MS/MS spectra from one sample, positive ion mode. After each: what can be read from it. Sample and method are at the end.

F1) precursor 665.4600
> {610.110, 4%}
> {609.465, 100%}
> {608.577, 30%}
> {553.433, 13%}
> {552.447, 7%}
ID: Ion formula probably C42H64O4P+. What was isolated is the M+2 isotope of that ion. Eluted at 60.6 min.

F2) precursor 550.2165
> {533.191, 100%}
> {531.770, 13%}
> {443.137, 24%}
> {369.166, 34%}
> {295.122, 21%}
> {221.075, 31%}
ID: Likely siloxane background ion. A better scan would help confirm this. Estimated probability 0.93. Eluted at 59.6 min.

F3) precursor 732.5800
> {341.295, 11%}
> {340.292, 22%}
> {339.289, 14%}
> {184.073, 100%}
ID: Ion formula probably C41H81NO7P+. What was isolated is the M+2 isotope of that ion. Estimated probability 0.51. Eluted at 61.8 min.

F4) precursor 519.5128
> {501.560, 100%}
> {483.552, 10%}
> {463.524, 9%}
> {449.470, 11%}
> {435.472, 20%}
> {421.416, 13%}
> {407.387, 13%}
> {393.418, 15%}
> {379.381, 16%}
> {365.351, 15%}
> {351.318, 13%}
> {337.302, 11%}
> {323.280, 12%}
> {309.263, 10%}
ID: Ion formula probably C35H67O2+. A better scan would help confirm this. Some main peaks are unassigned, so the spectrum may be mixed. Eluted at 61.2 min.

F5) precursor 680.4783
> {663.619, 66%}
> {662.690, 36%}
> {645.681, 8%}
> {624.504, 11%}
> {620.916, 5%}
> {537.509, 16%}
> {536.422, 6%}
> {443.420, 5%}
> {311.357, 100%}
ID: Ion formula probably C42H67NO4P+. Another ion of the same compound would help confirm this. Eluted at 60.6 min.

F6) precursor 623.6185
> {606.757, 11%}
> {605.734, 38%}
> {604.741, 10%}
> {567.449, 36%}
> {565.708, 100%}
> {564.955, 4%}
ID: Likely inorganic or metal-containing ion. A better scan would help confirm this. Estimated probability 0.78. Eluted at 61.1 min.

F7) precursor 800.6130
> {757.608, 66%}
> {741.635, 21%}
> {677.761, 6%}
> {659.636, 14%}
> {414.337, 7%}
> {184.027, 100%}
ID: Ion formula probably C45H87NO8P+. A better scan would help confirm this. Estimated probability 0.79. Eluted at 59.8 min.
Fragment ions: 414.337 C27H44NO2+; 659.636 C44H83O3+ (loss of CH4NO5P); 757.608 C44H86O7P+ (loss of HNCO)

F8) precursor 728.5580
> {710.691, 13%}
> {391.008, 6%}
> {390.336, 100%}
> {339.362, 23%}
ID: A weak lead: PE 36:1, C41H80NO8P, [M+H-H2O]+. Estimated probability 0.64. Eluted at 59.1 min.
Fragment ions: 339.362 C23H47O+; 390.336 C25H44NO2+

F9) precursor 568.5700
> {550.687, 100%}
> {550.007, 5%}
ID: Likely inorganic or metal-containing ion. A better scan would help confirm this. Estimated probability 0.77. Eluted at 60.8 min.

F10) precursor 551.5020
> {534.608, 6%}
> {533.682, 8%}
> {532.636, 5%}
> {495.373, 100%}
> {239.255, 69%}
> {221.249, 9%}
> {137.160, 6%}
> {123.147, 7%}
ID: Composition C35H67O4+; not identified further. A better scan would help confirm this. Eluted at 61.7 min.

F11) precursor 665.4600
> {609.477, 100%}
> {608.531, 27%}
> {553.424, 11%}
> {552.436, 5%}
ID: Ion formula probably C42H64O4P+. What was isolated is the M+2 isotope of that ion. Eluted at 59.6 min.

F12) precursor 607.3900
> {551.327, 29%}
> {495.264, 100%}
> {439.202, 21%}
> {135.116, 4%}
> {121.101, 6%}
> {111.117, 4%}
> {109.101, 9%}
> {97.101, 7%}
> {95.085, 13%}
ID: Ion C38H56O4P+, likely [M+H]+ of C38H55O4P; structure open. Estimated probability 0.81. Eluted at 60.6 min.
Ranked candidates for C38H55O4P [M+H]+: 0.15 CC(C)(C)c1ccc(OP(=O)(Oc2ccc(C(C)(C)C)cc2C(C)(C)C)Oc2ccc(C(C)(C)C)cc2C(C)(C)C)cc1 (in silico); 0.06 (2-tert-butylphenyl) bis(2,4-ditert-butylphenyl) phosphate, CC(C)(C)c1ccc(OP(=O)(Oc2ccccc2C(C)(C)C)Oc2ccc(C(C)(C)C)cc2C(C)(C)C)c(C(C)(C)C)c1; 0.79 none of these
Fragment ions: 95.085 C7H11+; 97.101 C7H13+; 109.101 C8H13+; 111.117 C8H15+; 121.101 C9H13+; 135.116 C10H15+; 439.202 C26H32O4P+ (loss of C12H24); 495.264 C30H40O4P+ (loss of C8H16); 551.327 C34H48O4P+ (loss of C4H8)

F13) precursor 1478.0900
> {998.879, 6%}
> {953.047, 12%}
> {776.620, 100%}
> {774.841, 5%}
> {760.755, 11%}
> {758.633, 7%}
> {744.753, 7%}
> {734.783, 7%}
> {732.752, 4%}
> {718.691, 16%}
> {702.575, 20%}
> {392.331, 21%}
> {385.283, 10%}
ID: Ion formula probably C82H156N2NaO14P2+. Another ion of the same compound would help confirm this. Some main peaks are unassigned, so the spectrum may be mixed. Eluted at 59.0 min.

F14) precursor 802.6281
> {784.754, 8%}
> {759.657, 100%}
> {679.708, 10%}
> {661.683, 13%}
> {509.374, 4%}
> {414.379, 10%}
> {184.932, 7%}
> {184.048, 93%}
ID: Ion formula probably C45H89NO8P+. A better scan would help confirm this. Eluted at 61.6 min.

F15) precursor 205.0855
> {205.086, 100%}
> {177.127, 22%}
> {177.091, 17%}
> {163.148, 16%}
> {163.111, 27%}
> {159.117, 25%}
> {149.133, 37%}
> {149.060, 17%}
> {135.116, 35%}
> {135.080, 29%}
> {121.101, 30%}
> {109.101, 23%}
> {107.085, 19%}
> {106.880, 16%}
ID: Composition C12H13O3+; not identified further. Eluted at 61.1 min.

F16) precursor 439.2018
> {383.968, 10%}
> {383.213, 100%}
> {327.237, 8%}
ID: Ion C26H32O4P+, likely [M+H]+ of C26H31O4P; structure open. A better scan would help confirm this. Estimated probability 0.73. Eluted at 59.8 min.
Ranked candidates for C26H31O4P [M+H]+: 0.26 bis(4-tert-butylphenyl) phenyl phosphate, CC(C)(C)c1ccc(OP(=O)(Oc2ccccc2)Oc2ccc(C(C)(C)C)cc2)cc1; 0.08 bis(2-tert-butylphenyl) phenyl phosphate, CC(C)(C)c1ccccc1OP(=O)(Oc1ccccc1)Oc1ccccc1C(C)(C)C; 0.66 none of these

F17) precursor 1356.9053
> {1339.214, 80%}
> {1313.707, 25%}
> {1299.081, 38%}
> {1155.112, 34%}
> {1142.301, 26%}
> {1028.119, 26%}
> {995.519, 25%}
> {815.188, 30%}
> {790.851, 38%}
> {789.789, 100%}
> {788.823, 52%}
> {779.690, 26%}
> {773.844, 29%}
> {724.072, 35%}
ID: Ion formula probably C68H130N3O23+. Another ion of the same compound would help confirm this. Some main peaks are unassigned, so the spectrum may be mixed. Eluted at 61.4 min.

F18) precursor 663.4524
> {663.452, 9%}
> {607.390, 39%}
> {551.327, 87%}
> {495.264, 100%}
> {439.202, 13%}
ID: Likely Tris(2,4-di-tert-butylphenyl)phosphate, CC(C)(C)c1ccc(OP(=O)(Oc2ccc(C(C)(C)C)cc2C(C)(C)C)Oc2ccc(C(C)(C)C)cc2C(C)(C)C)c(C(C)(C)C)c1 or a close isomer (C42H63O4P, [M+H]+). Estimated probability 0.75. Eluted at 61.7 min.
Ranked candidates for C42H63O4P [M+H]+: 0.40 Tris(2,4-di-tert-butylphenyl)phosphate, CC(C)(C)c1ccc(OP(=O)(Oc2ccc(C(C)(C)C)cc2C(C)(C)C)Oc2ccc(C(C)(C)C)cc2C(C)(C)C)c(C(C)(C)C)c1; 0.04 tris(3,5-ditert-butylphenyl) phosphate, CC(C)(C)c1cc(OP(=O)(Oc2cc(C(C)(C)C)cc(C(C)(C)C)c2)Oc2cc(C(C)(C)C)cc(C(C)(C)C)c2)cc(C(C)(C)C)c1; 0.56 none of these
Fragment ions: 439.202 C26H32O4P+; 495.264 C30H40O4P+ (loss of C12H24); 551.327 C34H48O4P+ (loss of C8H16); 607.390 C38H56O4P+ (loss of C4H8); 663.452 C42H64O4P+ (precursor)

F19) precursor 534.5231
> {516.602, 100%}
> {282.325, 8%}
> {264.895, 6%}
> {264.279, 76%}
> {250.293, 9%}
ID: Composition C35H68NO2+; not identified further. A better scan would help confirm this. Some main peaks are unassigned, so the spectrum may be mixed. Eluted at 58.5 min.

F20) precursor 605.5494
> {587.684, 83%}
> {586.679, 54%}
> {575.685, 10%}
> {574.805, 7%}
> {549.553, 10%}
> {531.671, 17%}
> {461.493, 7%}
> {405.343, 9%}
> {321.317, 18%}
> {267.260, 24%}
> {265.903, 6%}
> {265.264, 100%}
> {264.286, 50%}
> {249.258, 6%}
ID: Ion formula probably C39H73O4+. Eluted at 60.9 min.

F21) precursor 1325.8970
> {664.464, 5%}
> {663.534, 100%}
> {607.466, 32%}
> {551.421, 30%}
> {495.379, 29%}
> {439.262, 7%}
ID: Ion formula probably C84H127O8P2+. Another ion of the same compound would help confirm this. Some main peaks are unassigned, so the spectrum may be mixed. Eluted at 59.7 min.

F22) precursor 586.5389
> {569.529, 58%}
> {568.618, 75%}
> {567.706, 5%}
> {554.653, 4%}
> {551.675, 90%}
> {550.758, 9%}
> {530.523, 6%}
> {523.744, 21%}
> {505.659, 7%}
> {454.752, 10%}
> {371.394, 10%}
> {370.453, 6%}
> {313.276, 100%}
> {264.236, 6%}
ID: Ion formula probably C35H72NO5+. Eluted at 61.7 min.

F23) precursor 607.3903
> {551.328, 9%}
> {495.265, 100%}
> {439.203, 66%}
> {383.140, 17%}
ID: Ion C38H56O4P+, likely [M+H]+ of C38H55O4P; structure open. Class: Organic phosphoric acids and derivatives. Estimated probability 0.88. Eluted at 59.6 min.
Ranked candidates for C38H55O4P [M+H]+: 0.16 CC(C)(C)c1ccc(OP(=O)(Oc2ccc(C(C)(C)C)cc2C(C)(C)C)Oc2ccc(C(C)(C)C)cc2C(C)(C)C)cc1 (in silico); 0.04 (2-tert-butylphenyl) bis(2,4-ditert-butylphenyl) phosphate, CC(C)(C)c1ccc(OP(=O)(Oc2ccccc2C(C)(C)C)Oc2ccc(C(C)(C)C)cc2C(C)(C)C)c(C(C)(C)C)c1; 0.80 none of these
Fragment ions: 383.140 C22H24O4P+; 439.203 C26H32O4P+ (loss of C12H24); 495.265 C30H40O4P+ (loss of C8H16); 551.328 C34H48O4P+ (loss of C4H8)

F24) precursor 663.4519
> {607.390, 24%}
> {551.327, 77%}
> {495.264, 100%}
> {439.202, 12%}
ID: Likely Tris(2,4-di-tert-butylphenyl)phosphate, CC(C)(C)c1ccc(OP(=O)(Oc2ccc(C(C)(C)C)cc2C(C)(C)C)Oc2ccc(C(C)(C)C)cc2C(C)(C)C)c(C(C)(C)C)c1 or a close isomer (C42H63O4P, [M+H]+). Class: Organic phosphoric acids and derivatives. Estimated probability 0.75. Eluted at 60.6 min.
Ranked candidates for C42H63O4P [M+H]+: 0.40 Tris(2,4-di-tert-butylphenyl)phosphate, CC(C)(C)c1ccc(OP(=O)(Oc2ccc(C(C)(C)C)cc2C(C)(C)C)Oc2ccc(C(C)(C)C)cc2C(C)(C)C)c(C(C)(C)C)c1; 0.04 tris(3,5-ditert-butylphenyl) phosphate, CC(C)(C)c1cc(OP(=O)(Oc2cc(C(C)(C)C)cc(C(C)(C)C)c2)Oc2cc(C(C)(C)C)cc(C(C)(C)C)c2)cc(C(C)(C)C)c1; 0.56 none of these
Fragment ions: 439.202 C26H32O4P+; 495.264 C30H40O4P+ (loss of C12H24); 551.327 C34H48O4P+ (loss of C8H16); 607.390 C38H56O4P+ (loss of C4H8)

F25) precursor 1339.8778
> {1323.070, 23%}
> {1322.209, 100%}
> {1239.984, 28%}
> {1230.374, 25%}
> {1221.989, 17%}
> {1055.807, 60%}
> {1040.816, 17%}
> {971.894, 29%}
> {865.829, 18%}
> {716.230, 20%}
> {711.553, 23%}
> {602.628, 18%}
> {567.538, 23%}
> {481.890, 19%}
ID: Ion formula probably C68H127N2O23+. Another ion of the same compound would help confirm this. Some main peaks are unassigned, so the spectrum may be mixed. Eluted at 61.3 min.

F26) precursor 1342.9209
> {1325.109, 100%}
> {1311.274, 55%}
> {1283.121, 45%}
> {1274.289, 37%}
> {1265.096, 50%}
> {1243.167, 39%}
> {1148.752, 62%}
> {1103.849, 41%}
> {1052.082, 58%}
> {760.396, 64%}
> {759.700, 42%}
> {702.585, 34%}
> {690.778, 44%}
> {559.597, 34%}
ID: Composition C84H130NO8P2+; not identified further. Another ion of the same compound would help confirm this. Some main peaks are unassigned, so the spectrum may be mixed. Eluted at 60.7 min.

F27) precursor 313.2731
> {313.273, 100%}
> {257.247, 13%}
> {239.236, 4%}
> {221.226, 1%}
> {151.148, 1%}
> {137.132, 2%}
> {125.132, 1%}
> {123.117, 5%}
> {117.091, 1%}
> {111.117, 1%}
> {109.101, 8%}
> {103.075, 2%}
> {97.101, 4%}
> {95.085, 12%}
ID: Likely the lipid MG 16:0 (C19H38O4, [M+H-H2O]+). Estimated probability 0.74. Eluted at 61.7 min.
Fragment ions: 95.085 C7H11+; 97.101 C7H13+; 103.075 C5H11O2+; 109.101 C8H13+; 111.117 C8H15+; 117.091 C6H13O2+ (loss of C13H24O); 123.117 C9H15+ (loss of C10H22O3); 125.132 C9H17+ (loss of C10H20O3); 137.132 C10H17+ (loss of C9H20O3); 151.148 C11H19+ (loss of C8H18O3); 221.226 C16H29+ (loss of C3H8O3); 239.236 C16H31O+ (loss of C3H6O2); 257.247 C16H33O2+ (loss of C3H4O); 313.273 C19H37O3+ (precursor)

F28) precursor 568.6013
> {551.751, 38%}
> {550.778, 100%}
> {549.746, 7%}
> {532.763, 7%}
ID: Composition C37H78NO2+; not identified further. A better scan would help confirm this. Eluted at 58.6 min.

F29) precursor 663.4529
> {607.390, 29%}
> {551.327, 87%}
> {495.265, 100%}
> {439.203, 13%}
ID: Likely Tris(2,4-di-tert-butylphenyl)phosphate, CC(C)(C)c1ccc(OP(=O)(Oc2ccc(C(C)(C)C)cc2C(C)(C)C)Oc2ccc(C(C)(C)C)cc2C(C)(C)C)c(C(C)(C)C)c1 or a close isomer (C42H63O4P, [M+H]+). Class: Organic phosphoric acids and derivatives. Estimated probability 0.75. Eluted at 59.5 min.
Ranked candidates for C42H63O4P [M+H]+: 0.40 Tris(2,4-di-tert-butylphenyl)phosphate, CC(C)(C)c1ccc(OP(=O)(Oc2ccc(C(C)(C)C)cc2C(C)(C)C)Oc2ccc(C(C)(C)C)cc2C(C)(C)C)c(C(C)(C)C)c1; 0.04 tris(3,5-ditert-butylphenyl) phosphate, CC(C)(C)c1cc(OP(=O)(Oc2cc(C(C)(C)C)cc(C(C)(C)C)c2)Oc2cc(C(C)(C)C)cc(C(C)(C)C)c2)cc(C(C)(C)C)c1; 0.56 none of these
Fragment ions: 439.203 C26H32O4P+; 495.265 C30H40O4P+ (loss of C12H24); 551.327 C34H48O4P+ (loss of C8H16); 607.390 C38H56O4P+ (loss of C4H8)

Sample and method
Organism: Homo sapiens
Acquired on: LTQ Orbitrap Velos
Run details: material: primary lung fibroblasts; treatment: icMERS-CoV infection; method: lipidomics LC-MS/MS, HSST3 column, positive mode; time: 36 h
Title: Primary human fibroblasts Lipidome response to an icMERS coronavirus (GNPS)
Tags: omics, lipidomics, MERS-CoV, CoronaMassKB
